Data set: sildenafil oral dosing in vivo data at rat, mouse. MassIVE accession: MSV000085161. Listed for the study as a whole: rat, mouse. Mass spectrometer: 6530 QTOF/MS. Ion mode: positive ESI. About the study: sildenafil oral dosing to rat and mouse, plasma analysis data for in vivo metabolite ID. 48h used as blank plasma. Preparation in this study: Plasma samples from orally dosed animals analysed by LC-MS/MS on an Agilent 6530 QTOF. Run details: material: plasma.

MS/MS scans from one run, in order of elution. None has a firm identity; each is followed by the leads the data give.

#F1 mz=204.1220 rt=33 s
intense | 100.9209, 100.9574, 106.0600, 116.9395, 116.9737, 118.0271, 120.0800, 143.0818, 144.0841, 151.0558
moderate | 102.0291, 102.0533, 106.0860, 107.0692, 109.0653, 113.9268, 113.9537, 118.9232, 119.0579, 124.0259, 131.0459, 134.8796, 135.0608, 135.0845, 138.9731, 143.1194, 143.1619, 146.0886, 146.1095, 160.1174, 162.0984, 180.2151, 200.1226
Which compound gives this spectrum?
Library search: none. No confident formula. Low-mass fragments fit 107.0692 C4H11O3+, 106.0860 C4H12NO2+.

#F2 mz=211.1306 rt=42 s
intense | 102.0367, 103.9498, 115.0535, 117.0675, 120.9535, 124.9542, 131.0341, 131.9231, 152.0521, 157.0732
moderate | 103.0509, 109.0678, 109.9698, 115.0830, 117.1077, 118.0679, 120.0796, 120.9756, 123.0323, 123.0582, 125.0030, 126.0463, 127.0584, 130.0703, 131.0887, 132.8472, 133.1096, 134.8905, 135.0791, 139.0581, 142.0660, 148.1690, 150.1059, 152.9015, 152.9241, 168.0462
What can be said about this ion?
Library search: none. No confident formula.

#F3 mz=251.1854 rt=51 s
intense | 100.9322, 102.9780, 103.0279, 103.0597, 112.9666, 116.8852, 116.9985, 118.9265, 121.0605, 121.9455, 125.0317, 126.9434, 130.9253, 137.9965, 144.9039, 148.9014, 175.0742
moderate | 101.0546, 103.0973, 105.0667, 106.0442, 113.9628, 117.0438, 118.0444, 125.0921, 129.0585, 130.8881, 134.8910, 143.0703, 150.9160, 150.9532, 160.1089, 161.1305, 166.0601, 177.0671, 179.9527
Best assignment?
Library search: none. No confident formula. Low-mass fragments fit 103.0973 C3H11N4+.

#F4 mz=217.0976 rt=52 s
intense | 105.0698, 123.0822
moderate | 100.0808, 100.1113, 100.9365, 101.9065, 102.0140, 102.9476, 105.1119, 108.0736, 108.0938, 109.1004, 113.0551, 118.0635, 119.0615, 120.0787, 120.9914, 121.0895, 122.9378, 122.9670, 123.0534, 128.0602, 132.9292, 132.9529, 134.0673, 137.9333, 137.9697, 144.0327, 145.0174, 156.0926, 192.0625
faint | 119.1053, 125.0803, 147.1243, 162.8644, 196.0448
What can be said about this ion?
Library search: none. No confident formula. Low-mass fragments fit 109.1004 C8H13+, 105.0698 C8H9+.

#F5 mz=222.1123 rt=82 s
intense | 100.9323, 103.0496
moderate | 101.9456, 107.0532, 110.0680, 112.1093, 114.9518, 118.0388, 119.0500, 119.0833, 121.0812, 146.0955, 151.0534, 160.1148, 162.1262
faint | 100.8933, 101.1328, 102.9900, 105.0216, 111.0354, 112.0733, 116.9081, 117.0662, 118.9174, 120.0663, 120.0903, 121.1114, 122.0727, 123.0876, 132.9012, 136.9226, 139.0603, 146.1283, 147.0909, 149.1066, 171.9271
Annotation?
Ion formula probably C12H16NO3+. Much of the strong signal is not assigned to this ion.

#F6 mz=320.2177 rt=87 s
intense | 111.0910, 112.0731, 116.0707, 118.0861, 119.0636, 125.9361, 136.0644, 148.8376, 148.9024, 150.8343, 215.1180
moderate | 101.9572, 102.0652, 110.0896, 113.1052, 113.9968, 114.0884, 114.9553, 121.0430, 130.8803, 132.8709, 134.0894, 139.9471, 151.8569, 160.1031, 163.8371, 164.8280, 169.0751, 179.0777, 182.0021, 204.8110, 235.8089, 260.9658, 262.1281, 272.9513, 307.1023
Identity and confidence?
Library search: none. No confident formula. Low-mass fragments fit 118.0861 C5H12NO2+, 116.0707 C5H10NO2+, 111.0910 C6H11N2+, 102.0652 C3H8N3O+.

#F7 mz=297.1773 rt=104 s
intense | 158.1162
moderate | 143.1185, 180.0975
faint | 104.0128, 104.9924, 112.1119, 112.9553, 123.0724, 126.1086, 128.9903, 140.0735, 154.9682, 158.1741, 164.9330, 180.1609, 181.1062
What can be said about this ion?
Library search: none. No confident formula. Low-mass fragments fit 143.1185 C7H15N2O+, 112.1119 C7H14N+.

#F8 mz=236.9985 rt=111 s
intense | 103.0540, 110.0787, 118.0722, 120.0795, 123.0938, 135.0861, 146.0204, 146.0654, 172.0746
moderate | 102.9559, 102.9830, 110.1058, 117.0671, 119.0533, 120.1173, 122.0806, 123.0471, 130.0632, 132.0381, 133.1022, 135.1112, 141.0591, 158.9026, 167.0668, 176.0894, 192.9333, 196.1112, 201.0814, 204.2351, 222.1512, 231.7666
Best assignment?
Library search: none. No confident formula.
